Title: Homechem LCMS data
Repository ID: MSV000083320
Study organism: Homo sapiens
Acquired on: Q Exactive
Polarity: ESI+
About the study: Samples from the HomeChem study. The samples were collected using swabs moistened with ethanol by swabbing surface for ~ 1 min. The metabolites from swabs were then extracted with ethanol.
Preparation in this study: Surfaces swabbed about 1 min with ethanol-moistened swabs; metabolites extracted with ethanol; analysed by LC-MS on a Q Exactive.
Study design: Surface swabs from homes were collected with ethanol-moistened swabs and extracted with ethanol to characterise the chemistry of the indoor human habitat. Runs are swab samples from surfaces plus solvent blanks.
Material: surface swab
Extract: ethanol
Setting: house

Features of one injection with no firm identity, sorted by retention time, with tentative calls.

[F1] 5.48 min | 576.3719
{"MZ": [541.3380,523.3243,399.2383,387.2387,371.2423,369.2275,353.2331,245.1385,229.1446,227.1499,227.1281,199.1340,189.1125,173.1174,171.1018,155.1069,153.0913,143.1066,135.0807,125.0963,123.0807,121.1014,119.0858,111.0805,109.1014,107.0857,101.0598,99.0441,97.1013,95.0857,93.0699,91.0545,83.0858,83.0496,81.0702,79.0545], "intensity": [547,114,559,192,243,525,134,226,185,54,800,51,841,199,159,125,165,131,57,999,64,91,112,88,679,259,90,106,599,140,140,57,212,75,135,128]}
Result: Tentative composition C29H54NO10+.

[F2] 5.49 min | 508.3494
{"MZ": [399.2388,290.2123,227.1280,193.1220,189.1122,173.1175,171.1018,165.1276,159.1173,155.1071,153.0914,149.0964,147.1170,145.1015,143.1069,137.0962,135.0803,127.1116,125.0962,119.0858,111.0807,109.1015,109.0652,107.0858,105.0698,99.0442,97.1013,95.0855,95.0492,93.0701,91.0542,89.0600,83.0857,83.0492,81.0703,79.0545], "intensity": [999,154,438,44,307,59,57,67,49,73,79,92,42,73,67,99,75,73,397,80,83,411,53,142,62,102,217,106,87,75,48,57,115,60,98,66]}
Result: Tentative composition C25H50NO9+. Confidence 0.62.

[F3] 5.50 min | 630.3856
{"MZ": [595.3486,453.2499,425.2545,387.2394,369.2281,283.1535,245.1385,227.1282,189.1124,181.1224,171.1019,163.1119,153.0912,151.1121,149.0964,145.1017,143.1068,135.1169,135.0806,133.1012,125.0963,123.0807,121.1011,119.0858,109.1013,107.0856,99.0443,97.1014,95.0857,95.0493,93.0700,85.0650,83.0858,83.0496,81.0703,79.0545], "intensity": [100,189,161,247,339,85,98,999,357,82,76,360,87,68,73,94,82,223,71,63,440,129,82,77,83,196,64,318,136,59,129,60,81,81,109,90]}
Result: Losses from the precursor: H2O + NH3 to 595.3486. C32H56NO11+; most likely C32H52O11 as [M+NH4]+. No structure assigned. Confidence 0.75.

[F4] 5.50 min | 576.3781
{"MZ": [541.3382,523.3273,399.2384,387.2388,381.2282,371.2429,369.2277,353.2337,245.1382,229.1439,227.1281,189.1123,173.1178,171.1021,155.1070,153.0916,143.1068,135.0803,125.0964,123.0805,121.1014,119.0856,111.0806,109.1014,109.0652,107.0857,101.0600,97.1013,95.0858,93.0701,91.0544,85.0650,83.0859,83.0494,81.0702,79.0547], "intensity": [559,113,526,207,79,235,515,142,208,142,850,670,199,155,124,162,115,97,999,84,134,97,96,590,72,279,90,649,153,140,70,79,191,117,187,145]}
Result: Tentative composition C29H54NO10+.

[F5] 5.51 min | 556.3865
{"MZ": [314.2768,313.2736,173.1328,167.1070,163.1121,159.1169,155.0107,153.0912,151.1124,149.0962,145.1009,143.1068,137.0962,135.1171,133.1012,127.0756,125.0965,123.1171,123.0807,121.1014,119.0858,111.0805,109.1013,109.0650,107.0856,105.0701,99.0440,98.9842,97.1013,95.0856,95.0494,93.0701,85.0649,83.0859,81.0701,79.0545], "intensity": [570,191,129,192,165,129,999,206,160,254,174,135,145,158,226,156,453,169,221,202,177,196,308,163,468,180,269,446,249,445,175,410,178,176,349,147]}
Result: Tentative composition C30H54NO8+. Another ion of the same compound would help confirm this. Confidence 0.72.

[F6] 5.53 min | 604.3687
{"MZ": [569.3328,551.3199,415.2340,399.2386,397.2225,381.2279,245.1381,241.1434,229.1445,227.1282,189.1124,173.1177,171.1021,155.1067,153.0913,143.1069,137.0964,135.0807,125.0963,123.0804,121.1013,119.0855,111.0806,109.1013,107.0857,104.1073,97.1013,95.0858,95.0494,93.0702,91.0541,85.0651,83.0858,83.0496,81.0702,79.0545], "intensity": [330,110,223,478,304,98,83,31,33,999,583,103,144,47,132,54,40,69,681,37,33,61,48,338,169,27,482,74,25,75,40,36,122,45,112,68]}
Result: Losses from the precursor: H2O + NH3 to 569.3328. Tentative composition C30H54NO11+.

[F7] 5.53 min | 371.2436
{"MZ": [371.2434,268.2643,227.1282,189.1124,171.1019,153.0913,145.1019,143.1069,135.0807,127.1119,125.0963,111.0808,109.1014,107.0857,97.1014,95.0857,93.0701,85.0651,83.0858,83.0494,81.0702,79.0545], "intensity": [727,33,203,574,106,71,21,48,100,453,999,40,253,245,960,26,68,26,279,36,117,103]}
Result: C20H35O6+; most likely C20H34O6 as [M+H]+. No structure assigned. Confidence 0.81.

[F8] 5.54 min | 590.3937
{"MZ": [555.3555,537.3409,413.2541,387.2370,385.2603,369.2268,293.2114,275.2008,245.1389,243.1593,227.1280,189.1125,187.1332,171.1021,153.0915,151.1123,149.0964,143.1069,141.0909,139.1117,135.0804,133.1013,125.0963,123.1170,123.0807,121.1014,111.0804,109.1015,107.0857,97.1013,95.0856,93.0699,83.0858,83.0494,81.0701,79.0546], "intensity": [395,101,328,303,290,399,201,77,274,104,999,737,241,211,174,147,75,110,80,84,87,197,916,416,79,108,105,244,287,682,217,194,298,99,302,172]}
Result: Losses from the precursor: H2O + NH3 to 555.3555. Fragments with one fitting formula: 123.1170 C9H15+, 107.0857 C8H11+, 97.1013 C7H13+, 83.0858 C6H11+, 81.0701 C6H9+. Formula candidates: C30H56NO10+ 0.17. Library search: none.

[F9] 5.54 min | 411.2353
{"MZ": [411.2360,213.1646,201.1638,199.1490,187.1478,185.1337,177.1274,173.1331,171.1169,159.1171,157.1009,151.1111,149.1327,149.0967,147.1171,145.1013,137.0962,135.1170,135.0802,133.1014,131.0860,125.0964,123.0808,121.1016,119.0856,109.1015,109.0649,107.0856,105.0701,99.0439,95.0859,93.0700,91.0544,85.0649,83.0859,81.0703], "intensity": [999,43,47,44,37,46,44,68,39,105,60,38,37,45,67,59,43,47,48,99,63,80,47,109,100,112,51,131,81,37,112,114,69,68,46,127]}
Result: Tentative composition C20H36NaO7+.

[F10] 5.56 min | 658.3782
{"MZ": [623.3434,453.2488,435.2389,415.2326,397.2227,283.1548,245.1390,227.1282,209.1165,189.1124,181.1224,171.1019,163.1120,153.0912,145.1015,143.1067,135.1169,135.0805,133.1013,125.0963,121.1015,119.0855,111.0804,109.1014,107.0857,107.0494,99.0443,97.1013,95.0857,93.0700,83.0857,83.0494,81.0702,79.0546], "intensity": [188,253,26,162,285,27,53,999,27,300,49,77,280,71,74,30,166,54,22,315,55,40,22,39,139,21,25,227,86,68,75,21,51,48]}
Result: Losses from the precursor: H2O + NH3 to 623.3434. Tentative composition C33H56NO12+. A better scan would help confirm this. Confidence 0.70.

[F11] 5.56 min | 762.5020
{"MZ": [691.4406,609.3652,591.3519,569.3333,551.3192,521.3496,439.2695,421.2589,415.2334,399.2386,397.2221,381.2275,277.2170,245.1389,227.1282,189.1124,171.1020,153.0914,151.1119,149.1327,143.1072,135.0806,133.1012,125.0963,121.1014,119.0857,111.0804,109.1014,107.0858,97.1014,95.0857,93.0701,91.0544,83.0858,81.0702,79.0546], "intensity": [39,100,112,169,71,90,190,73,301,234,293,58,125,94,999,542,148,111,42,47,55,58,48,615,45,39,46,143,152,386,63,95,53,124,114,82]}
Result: C39H72NO13+; most likely C39H68O13 as [M+NH4]+. No structure assigned. Confidence 0.75.

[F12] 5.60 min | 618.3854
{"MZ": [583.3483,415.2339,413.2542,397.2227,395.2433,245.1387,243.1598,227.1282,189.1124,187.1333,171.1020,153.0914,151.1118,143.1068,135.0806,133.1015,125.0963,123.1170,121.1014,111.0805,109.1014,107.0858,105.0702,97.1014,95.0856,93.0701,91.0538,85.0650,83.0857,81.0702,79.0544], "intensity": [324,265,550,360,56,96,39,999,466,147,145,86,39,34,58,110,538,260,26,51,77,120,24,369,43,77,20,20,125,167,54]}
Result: Losses from the precursor: H2O + NH3 to 583.3483. Tentative composition C31H56NO11+.

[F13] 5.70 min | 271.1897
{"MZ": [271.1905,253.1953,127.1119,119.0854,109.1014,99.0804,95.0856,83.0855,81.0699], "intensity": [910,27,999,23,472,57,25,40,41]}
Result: Fragments with one fitting formula: 127.1119 C8H15O+, 109.1014 C8H13+. Formula candidates: C15H27O4+ 0.43. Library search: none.

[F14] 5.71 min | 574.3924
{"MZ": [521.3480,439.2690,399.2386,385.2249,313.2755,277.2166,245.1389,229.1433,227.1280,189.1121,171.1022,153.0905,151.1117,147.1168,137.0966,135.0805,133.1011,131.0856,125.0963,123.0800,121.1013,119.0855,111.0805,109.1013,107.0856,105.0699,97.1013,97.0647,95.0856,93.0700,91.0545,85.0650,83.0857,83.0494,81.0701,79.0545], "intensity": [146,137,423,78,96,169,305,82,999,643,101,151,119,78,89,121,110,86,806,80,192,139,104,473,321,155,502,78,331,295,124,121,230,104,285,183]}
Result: Fragments with one fitting formula: 109.1013 C8H13+, 107.0856 C8H11+, 97.1013 C7H13+, 95.0856 C7H11+, 93.0700 C7H9+. Formula: undetermined. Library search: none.

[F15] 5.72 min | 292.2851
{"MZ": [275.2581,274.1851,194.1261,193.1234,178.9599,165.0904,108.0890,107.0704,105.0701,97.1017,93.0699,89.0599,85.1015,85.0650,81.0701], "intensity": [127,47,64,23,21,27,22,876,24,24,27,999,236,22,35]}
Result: Losses from the precursor: NH3 to 275.2581. Tentatively 2-(2-dodecoxyethoxy)ethanol, CCCCCCCCCCCCOCCOCCO or a related isomer (C16H34O3, [M+NH4]+). Confidence 0.53.
Possible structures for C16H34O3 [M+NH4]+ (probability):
2-(2-dodecoxyethoxy)ethanol, CCCCCCCCCCCCOCCOCCO (0.53)
2-[2-(10-methylundecoxy)ethoxy]ethanol, CC(C)CCCCCCCCCOCCOCCO (0.04)
2-[2-(9-methylundecoxy)ethoxy]ethanol, CCC(C)CCCCCCCCOCCOCCO (0.03)
none of these (0.40)
